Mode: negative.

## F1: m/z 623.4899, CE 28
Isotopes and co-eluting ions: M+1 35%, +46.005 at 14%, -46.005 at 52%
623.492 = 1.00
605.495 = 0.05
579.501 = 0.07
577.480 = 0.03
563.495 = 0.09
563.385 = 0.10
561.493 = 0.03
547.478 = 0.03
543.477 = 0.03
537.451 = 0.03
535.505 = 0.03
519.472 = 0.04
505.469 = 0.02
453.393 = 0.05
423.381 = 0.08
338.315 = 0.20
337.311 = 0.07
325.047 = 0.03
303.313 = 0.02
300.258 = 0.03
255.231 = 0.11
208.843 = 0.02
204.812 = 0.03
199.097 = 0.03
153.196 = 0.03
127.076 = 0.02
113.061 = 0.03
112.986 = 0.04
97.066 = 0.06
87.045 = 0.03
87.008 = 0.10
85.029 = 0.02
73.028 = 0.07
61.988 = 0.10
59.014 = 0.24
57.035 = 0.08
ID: Ion formula probably C37H67O7-. RT = 6.9 min

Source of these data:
Organism: Mus musculus
MS platform: Thermo Q Exactive HF hybrid Orbitrap
This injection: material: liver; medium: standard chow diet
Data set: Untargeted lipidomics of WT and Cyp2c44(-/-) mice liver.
